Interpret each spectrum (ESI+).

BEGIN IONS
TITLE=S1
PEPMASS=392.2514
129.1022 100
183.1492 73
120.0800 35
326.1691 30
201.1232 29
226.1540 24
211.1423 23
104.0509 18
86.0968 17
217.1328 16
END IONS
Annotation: Fragments with one fitting formula: 86.0968 C5H12N+. Possible markers: 86.0968 (leucine or isoleucine immonium). Tentative formulas, best first: C21H34N3O4+ (score 0.18, explains 86%). Elutes at 197 s.

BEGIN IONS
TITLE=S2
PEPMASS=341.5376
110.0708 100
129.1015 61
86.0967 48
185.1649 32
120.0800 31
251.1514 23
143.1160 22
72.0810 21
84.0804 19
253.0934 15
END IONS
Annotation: Fragments with one fitting formula: 86.0967 C5H12N+, 84.0804 C5H10N+, 72.0810 C4H10N+. Possible markers: 86.0967 (leucine or isoleucine immonium), 84.0804 (lysine or pipecolate immonium). Elutes at 198 s.

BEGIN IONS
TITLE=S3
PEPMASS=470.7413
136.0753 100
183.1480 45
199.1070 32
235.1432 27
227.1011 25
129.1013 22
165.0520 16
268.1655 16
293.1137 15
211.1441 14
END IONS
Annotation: Unassigned. Elutes at 199 s.

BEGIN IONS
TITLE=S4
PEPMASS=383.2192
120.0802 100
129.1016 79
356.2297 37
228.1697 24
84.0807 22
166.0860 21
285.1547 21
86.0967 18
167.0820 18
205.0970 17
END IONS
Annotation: Fragments with one fitting formula: 86.0967 C5H12N+, 84.0807 C5H10N+. Possible markers: 86.0967 (leucine or isoleucine immonium), 84.0807 (lysine or pipecolate immonium). Elutes at 200 s.

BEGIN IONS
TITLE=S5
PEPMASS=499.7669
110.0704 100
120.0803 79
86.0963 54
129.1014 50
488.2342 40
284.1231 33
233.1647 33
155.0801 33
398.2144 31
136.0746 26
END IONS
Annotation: Fragments with one fitting formula: 86.0963 C5H12N+. Possible markers: 86.0963 (leucine or isoleucine immonium). Elutes at 202 s.

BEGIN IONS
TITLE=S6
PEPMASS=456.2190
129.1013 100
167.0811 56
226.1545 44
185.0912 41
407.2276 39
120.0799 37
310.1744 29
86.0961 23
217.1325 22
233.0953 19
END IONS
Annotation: Fragments with one fitting formula: 86.0961 C5H12N+. Possible markers: 86.0961 (leucine or isoleucine immonium). Elutes at 202 s.

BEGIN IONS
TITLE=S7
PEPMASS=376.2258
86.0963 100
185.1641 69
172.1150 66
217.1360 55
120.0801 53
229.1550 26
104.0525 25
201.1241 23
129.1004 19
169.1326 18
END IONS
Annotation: Tentatively Met-Leu-Leu, CSCCC(N)C(=O)NC(CC(C)C)C(=O)NC(CC(C)C)C(=O)O or a related isomer (C17H33N3O4S, [M+H]+). This scan alone may not settle the call. Confidence 0.51. Elutes at 202 s.
Peak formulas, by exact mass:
- m/z 86.0963 C5H12N+
- m/z 104.0525 C4H10NS+
- m/z 169.1326 C9H17N2O+
- m/z 172.1150 C9H18NS+
- m/z 185.1641 C10H21N2O+ loss of C7H13NO3S
- m/z 217.1360 C10H21N2OS+ loss of C7H13NO3

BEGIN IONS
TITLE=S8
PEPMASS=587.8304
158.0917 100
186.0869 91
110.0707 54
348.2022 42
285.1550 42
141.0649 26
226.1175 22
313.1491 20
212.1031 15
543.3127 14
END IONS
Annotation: Unassigned. Elutes at 203 s.

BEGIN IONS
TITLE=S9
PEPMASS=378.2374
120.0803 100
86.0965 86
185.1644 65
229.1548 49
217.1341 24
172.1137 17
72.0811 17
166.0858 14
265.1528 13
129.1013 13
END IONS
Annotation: Tentatively Val-Leu-Phe, CC(C)CC(NC(=O)C(N)C(C)C)C(=O)NC(Cc1ccccc1)C(=O)O or a related isomer (C20H31N3O4, [M+H]+). Confidence 0.51. Elutes at 204 s.
Peak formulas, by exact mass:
- m/z 72.0811 C4H10N+
- m/z 86.0965 C5H12N+
- m/z 166.0858 C9H12NO2+
- m/z 185.1644 C10H21N2O+ loss of C10H11NO3
- m/z 217.1341 C13H17N2O+ loss of C7H15NO3
- m/z 265.1528 C14H21N2O3+ loss of C6H11NO

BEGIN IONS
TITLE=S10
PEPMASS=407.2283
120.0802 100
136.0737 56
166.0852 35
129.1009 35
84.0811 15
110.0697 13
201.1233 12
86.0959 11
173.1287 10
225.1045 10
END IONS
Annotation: Best ion formula, uncertain: C20H31N4O5+. This spectrum alone may not be enough to confirm it. Confidence 0.65. Elutes at 204 s.
Peak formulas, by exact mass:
- m/z 84.0811 C5H10N+
- m/z 86.0959 C5H12N+
- m/z 110.0697 C5H8N3+
- m/z 136.0737 C8H10NO+
- m/z 166.0852 C9H12NO2+
- m/z 173.1287 C8H17N2O2+
- m/z 201.1233 C9H17N2O3+
Candidates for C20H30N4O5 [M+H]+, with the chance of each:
- Ile-Gln-Phe, CCC(C)C(N)C(=O)NC(CCC(N)=O)C(=O)NC(Cc1ccccc1)C(=O)O (0.19)
- Leu-Gln-Phe, CC(C)CC(N)C(=O)NC(CCC(N)=O)C(=O)NC(Cc1ccccc1)C(=O)O (0.06)
- something else (0.75)

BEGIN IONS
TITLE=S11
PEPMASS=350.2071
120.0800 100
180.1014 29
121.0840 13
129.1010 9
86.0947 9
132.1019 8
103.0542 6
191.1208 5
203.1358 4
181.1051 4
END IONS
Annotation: C18H28N3O4+; most likely C18H27N3O4 as [M+H]+. No structure assigned. Confidence 0.96. Elutes at 206 s.
Peak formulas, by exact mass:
- m/z 86.0947 C5H12N+
- m/z 103.0542 C8H7+
- m/z 132.1019 C6H14NO2+
- m/z 180.1014 C10H14NO2+ loss of C8H14N2O2
- m/z 203.1358 C9H19N2O3+ loss of C9H9NO
Candidates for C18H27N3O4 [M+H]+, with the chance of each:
- Phe-Ala-Ile, CCC(C)C(NC(=O)C(C)NC(=O)C(N)Cc1ccccc1)C(=O)O (0.10)
- Ala-Phe-Leu, CC(C)CC(NC(=O)C(Cc1ccccc1)NC(=O)C(C)N)C(=O)O (0.05)
- something else (0.85)

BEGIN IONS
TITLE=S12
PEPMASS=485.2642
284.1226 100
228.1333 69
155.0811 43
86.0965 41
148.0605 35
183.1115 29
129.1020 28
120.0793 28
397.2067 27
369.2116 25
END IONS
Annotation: Fragments with one fitting formula: 86.0965 C5H12N+. Possible markers: 86.0965 (leucine or isoleucine immonium). Elutes at 207 s.

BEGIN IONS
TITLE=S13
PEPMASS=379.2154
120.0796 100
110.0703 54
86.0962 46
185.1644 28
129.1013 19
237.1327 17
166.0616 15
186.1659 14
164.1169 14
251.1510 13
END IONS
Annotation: Fragments with one fitting formula: 86.0962 C5H12N+. Possible markers: 86.0962 (leucine or isoleucine immonium). Elutes at 208 s.

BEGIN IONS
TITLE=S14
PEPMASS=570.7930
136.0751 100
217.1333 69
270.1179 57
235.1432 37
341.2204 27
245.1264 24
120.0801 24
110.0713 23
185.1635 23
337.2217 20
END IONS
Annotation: Unknown. Elutes at 209 s.

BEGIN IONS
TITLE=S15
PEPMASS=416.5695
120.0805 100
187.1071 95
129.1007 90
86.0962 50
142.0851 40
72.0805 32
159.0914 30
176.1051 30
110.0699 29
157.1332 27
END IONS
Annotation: Fragments with one fitting formula: 86.0962 C5H12N+, 72.0805 C4H10N+. Possible markers: 86.0962 (leucine or isoleucine immonium). Elutes at 210 s.

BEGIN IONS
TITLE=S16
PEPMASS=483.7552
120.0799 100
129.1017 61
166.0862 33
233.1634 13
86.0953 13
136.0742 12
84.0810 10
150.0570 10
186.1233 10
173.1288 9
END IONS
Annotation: Fragments with one fitting formula: 86.0953 C5H12N+, 84.0810 C5H10N+. Elutes at 210 s.

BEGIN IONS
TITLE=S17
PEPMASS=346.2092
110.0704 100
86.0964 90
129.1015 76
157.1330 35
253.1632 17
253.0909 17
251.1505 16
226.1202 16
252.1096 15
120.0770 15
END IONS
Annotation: Fragments with one fitting formula: 86.0964 C5H12N+. Possible markers: 86.0964 (leucine or isoleucine immonium). Tentative formulas, best first: C19H28N3O3+ (score 0.18, explains 80%). Elutes at 213 s.

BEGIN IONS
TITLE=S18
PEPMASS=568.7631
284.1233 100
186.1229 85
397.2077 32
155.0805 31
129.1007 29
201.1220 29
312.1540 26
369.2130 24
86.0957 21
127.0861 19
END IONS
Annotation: Fragments with one fitting formula: 86.0957 C5H12N+. Possible markers: 86.0957 (leucine or isoleucine immonium). Elutes at 213 s.

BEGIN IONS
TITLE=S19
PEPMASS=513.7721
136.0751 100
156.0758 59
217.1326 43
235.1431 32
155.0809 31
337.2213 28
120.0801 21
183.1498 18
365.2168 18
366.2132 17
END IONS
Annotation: Unassigned. Elutes at 214 s.

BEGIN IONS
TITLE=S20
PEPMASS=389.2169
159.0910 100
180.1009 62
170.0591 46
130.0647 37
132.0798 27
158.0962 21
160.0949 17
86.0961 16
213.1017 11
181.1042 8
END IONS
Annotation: Tentatively CC(C)CC(N)C(=O)NC(C)C(=O)NC(Cc1c[nH]c2ccccc12)C(=O)O or a related isomer (C20H28N4O4, [M+H]+). Confidence 0.52. Elutes at 215 s.
Peak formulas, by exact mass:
- m/z 86.0961 C5H12N+
- m/z 130.0647 C9H8N+
- m/z 132.0798 C9H10N+
- m/z 158.0962 C11H12N+
- m/z 159.0910 C10H11N2+
- m/z 170.0591 C11H8NO+
- m/z 180.1009 C10H14NO2+
- m/z 213.1017 C13H13N2O+ loss of C7H16N2O3

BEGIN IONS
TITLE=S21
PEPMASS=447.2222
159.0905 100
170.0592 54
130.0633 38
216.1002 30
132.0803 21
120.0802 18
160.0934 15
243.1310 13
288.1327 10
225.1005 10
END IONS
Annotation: C22H31N4O6+; most likely C22H30N4O6 as [M+H]+. No structure assigned. Confidence 1.00. Elutes at 216 s.
Peak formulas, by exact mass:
- m/z 130.0633 C9H8N+
- m/z 132.0803 C9H10N+
- m/z 159.0905 C10H11N2+
- m/z 170.0592 C11H8NO+
- m/z 216.1002 C13H14NO2+
- m/z 225.1005 C14H13N2O+
- m/z 243.1310 C11H19N2O4+
- m/z 288.1327 C15H18N3O3+ loss of C7H13NO3
Candidates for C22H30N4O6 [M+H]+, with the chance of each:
- CC(C)CC(NC(=O)C(CCC(=O)O)NC(=O)C(N)Cc1c[nH]c2ccccc12)C(=O)O (0.13)
- CCC(C)C(NC(=O)C(CCC(=O)O)NC(=O)C(N)Cc1c[nH]c2ccccc12)C(=O)O (0.07)
- something else (0.80)

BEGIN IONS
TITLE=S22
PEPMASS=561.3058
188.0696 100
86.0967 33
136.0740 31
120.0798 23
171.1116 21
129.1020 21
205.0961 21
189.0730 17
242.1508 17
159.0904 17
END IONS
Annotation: Fragments with one fitting formula: 86.0967 C5H12N+. Possible markers: 86.0967 (leucine or isoleucine immonium). Elutes at 217 s.

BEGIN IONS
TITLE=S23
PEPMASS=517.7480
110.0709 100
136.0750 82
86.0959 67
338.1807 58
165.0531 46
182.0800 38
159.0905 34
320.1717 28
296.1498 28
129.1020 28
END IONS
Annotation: Fragments with one fitting formula: 86.0959 C5H12N+. Possible markers: 86.0959 (leucine or isoleucine immonium). Elutes at 218 s.

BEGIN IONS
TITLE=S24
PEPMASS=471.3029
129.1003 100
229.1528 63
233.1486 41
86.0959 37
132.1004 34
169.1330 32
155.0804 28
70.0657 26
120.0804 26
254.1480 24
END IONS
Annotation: Fragments with one fitting formula: 86.0959 C5H12N+, 70.0657 C4H8N+. Possible markers: 86.0959 (leucine or isoleucine immonium), 70.0657 (proline immonium). Tentative formulas, best first: C24H43N2O7+ (score 0.10, explains 96%). Elutes at 219 s.

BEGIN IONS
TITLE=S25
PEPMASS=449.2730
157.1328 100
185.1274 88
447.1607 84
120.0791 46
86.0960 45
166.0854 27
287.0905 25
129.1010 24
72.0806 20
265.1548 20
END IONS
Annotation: C23H37N4O5+; most likely C23H36N4O5 as [M+H]+. No structure assigned. This scan alone may not settle the call. Confidence 0.81. Elutes at 219 s.
Peak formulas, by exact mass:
- m/z 72.0806 C4H10N+
- m/z 86.0960 C5H12N+
- m/z 157.1328 C8H17N2O+
- m/z 166.0854 C9H12NO2+
- m/z 185.1274 C9H17N2O2+
- m/z 265.1548 C14H21N2O3+ loss of C9H16N2O2

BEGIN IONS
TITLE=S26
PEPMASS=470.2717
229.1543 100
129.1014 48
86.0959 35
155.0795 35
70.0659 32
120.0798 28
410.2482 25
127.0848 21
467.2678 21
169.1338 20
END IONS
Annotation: Neutral losses: C2H4O2 to 410.2482. Fragments with one fitting formula: 169.1338 C9H17N2O+, 86.0959 C5H12N+, 70.0659 C4H8N+. Possible markers: 86.0959 (leucine or isoleucine immonium), 70.0659 (proline immonium). Elutes at 220 s.

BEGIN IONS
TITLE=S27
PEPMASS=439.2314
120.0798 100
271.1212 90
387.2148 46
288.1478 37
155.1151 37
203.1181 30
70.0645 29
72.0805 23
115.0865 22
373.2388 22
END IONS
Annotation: Fragments with one fitting formula: 115.0865 C5H11N2O+, 72.0805 C4H10N+, 70.0645 C4H8N+. Possible markers: 70.0645 (proline immonium). Tentative formulas, best first: C24H31N4O4+ (score 0.16, explains 100%). Elutes at 221 s.

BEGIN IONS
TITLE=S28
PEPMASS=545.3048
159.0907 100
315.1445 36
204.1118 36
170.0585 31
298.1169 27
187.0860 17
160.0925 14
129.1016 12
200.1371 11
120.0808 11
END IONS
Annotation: C27H41N6O6+; most likely C27H40N6O6 as [M+H]+. No structure assigned. Confidence 0.88. Elutes at 222 s.
Peak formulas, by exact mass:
- m/z 159.0907 C10H11N2+
- m/z 170.0585 C11H8NO+
- m/z 187.0860 C11H11N2O+
- m/z 200.1371 C9H18N3O2+
- m/z 204.1118 C11H14N3O+
- m/z 298.1169 C16H16N3O3+
- m/z 315.1445 C16H19N4O3+
Candidates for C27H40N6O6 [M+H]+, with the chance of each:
- CC(C)CC(NC(=O)C(NC(=O)C(CCC(N)=O)NC(=O)C(N)Cc1c[nH]c2ccccc12)C(C)C)C(=O)O (in silico) (0.12)
- CCC(C)C(NC(=O)C(NC(=O)C(CCC(N)=O)NC(=O)C(N)Cc1c[nH]c2ccccc12)C(C)C)C(=O)O (in silico) (0.07)
- something else (0.81)

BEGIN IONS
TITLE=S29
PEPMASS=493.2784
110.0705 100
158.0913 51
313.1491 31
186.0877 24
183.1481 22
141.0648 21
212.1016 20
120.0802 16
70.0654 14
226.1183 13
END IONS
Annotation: Best ion formula, uncertain: C28H37N4O4+. This spectrum alone may not be enough to confirm it. Confidence 0.63. Elutes at 223 s.
Peak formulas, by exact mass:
- m/z 70.0654 C4H8N+
- m/z 110.0705 C5H8N3+
- m/z 141.0648 C6H9N2O2+
- m/z 158.0913 C6H12N3O2+
- m/z 183.1481 C10H19N2O+
- m/z 212.1016 C9H14N3O3+
- m/z 313.1491 C18H21N2O3+ loss of C10H16N2O
Candidates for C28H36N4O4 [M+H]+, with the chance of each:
- O=C1C2c3cc(ccc3OC2c2ccc(O)cc2)C2CC(O)=NCCCN1CCCCNCCCN2 (0.27)
- O=C1CC2NCCCNCCCCN(CCCN1)C(=O)C=Cc1ccc(O)c(c1)Oc1ccc2cc1 (0.04)
- something else (0.69)

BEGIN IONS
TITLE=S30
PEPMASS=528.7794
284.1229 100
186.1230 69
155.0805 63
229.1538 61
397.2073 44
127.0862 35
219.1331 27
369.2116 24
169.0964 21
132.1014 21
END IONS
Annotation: No annotation. Elutes at 223 s.

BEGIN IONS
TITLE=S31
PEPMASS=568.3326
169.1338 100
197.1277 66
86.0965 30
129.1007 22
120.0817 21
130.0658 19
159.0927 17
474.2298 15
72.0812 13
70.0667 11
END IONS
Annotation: Best ion formula, uncertain: C28H52NNaO7P+. This spectrum alone may not be enough to confirm it. Elutes at 226 s.

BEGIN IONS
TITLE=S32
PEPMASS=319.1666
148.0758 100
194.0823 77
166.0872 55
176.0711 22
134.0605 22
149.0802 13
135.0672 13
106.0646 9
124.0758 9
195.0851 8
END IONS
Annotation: C17H23N2O4+; most likely C17H22N2O4 as [M+H]+. No structure assigned. Confidence 0.88. Elutes at 228 s.
Peak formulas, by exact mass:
- m/z 106.0646 C7H8N+
- m/z 124.0758 C7H10NO+ loss of C10H13NO3
- m/z 134.0605 C8H8NO+ loss of C9H15NO3
- m/z 148.0758 C9H10NO+ loss of C8H13NO3
- m/z 176.0711 C10H10NO2+ loss of C7H13NO2

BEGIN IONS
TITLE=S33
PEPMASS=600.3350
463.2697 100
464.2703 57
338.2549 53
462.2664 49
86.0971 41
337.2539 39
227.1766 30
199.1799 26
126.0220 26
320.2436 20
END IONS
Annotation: Fragments with one fitting formula: 86.0971 C5H12N+. Elutes at 234 s.

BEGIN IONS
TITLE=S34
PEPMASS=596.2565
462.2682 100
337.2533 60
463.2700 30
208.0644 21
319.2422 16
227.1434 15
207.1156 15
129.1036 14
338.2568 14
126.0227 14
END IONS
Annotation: Tentatively 3-Sulfocholyltaurine, CC(CCC(=O)NCCS(=O)(=O)O)C1CCC2C3C(O)CC4CC(OS(=O)(=O)O)CCC4(C)C3CC(O)C12C or a related isomer (C26H45NO10S2, [M+H]+). Class: Steroids and steroid derivatives. Confidence 0.52. Elutes at 235 s.
Peak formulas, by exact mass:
- m/z 126.0227 C2H8NO3S+
- m/z 207.1156 C16H15+
- m/z 208.0644 C7H14NO4S+
Candidates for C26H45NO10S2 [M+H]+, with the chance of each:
- 3-Sulfocholyltaurine, CC(CCC(=O)NCCS(=O)(=O)O)C1CCC2C3C(O)CC4CC(OS(=O)(=O)O)CCC4(C)C3CC(O)C12C (0.40)
- CC(CCC(=O)NCCS(=O)(=O)O)C1CCC2C3C(OS(=O)(=O)O)CC4CC(O)CCC4(C)C3CC(O)C12C (0.13)
- CC(CCC(=O)NCCS(=O)(=O)O)C1CCC2C3C(OS(=O)(=O)O)C(O)C4CC(O)CCC4(C)C3CCC12C (0.06)
- something else (0.41)

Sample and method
Source: Mus musculus
Mass spectrometer: impact
Method: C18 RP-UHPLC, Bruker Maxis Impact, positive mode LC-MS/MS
